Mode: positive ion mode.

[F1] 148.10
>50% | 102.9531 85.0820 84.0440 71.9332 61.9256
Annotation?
Reads as inorganic or metal-containing ion. This scan alone may not settle the call. Retention time: 2.7 min.

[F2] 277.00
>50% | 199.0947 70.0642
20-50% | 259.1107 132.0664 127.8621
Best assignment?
Reads as inorganic or metal-containing ion. This scan alone may not settle the call. The spectrum may be mixed. Retention time: 2.7 min.

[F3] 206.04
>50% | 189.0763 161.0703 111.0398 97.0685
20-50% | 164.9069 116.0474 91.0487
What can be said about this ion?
Reads as inorganic or metal-containing ion. This scan alone may not settle the call. Retention time: 2.7 min.

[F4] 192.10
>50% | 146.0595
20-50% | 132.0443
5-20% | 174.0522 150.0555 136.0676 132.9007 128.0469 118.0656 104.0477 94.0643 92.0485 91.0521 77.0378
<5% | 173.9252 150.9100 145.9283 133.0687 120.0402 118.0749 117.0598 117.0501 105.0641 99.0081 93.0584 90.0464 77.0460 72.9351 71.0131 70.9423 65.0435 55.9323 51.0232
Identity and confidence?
Reads as inorganic or metal-containing ion. This scan alone may not settle the call. The spectrum may be mixed. Retention time: 2.7 min.

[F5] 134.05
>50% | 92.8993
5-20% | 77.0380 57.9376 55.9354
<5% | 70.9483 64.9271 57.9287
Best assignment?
Reads as inorganic or metal-containing ion. Retention time: 2.7 min.

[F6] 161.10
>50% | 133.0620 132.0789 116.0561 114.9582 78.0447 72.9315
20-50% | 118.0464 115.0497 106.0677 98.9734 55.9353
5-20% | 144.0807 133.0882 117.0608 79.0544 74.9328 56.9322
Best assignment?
Reads as inorganic or metal-containing ion. This scan alone may not settle the call. Retention time: 2.7 min.

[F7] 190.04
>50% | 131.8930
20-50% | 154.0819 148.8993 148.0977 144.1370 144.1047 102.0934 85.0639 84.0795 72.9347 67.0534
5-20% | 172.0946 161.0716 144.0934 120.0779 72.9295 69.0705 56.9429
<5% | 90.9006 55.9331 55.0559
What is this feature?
Reads as inorganic or metal-containing ion. This scan alone may not settle the call. Retention time: 2.7 min.

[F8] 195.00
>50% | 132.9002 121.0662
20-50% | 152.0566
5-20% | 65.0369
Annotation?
Reads as inorganic or metal-containing ion. This scan alone may not settle the call. Retention time: 2.7 min.

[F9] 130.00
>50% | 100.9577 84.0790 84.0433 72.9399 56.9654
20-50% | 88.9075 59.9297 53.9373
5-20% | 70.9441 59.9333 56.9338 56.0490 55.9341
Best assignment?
Reads as inorganic or metal-containing ion. This scan alone may not settle the call. Retention time: 2.7 min.

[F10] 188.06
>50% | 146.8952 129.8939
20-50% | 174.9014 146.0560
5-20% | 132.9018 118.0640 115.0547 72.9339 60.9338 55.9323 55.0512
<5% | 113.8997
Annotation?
Reads as inorganic or metal-containing ion. This scan alone may not settle the call. Retention time: 2.7 min.

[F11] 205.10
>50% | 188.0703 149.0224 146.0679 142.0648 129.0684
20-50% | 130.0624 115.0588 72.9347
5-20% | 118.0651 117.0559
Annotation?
Reads as inorganic or metal-containing ion. This scan alone may not settle the call. Retention time: 2.7 min.

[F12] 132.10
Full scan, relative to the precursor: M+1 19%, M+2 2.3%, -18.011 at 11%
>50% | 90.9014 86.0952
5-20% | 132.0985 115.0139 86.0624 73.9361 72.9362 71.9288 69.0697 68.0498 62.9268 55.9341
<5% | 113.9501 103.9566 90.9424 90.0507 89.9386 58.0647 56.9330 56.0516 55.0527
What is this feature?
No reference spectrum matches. Formula: undetermined. By mass alone: 69.0697 C5H9+. Retention time: 2.7 min.

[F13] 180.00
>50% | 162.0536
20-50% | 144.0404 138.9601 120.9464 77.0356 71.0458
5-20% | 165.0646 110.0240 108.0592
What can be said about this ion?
Reads as inorganic or metal-containing ion. This scan alone may not settle the call. Retention time: 2.7 min.

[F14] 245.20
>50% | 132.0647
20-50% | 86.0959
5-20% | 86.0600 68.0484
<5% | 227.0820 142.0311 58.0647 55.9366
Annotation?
Reads as inorganic or metal-containing ion. This scan alone may not settle the call. Retention time: 2.7 min.

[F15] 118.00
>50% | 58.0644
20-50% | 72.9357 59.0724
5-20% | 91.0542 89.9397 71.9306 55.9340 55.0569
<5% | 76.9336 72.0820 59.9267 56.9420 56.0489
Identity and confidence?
Reads as inorganic or metal-containing ion. Retention time: 2.7 min.

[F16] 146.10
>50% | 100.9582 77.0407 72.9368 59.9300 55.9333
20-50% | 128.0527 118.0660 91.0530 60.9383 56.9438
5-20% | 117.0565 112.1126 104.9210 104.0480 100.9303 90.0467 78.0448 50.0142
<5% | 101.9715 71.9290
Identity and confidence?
Reads as inorganic or metal-containing ion. This scan alone may not settle the call. Retention time: 2.7 min.

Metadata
Organism or sample type: Mus musculus
Mass spectrometer: ABI Sciex 5600 TripleTOF
Preparation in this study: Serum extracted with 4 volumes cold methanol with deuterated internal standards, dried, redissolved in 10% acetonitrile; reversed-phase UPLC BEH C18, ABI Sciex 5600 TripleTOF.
Material: serum
Treatment: none (chow diet)
Genotype: wild type
Sample: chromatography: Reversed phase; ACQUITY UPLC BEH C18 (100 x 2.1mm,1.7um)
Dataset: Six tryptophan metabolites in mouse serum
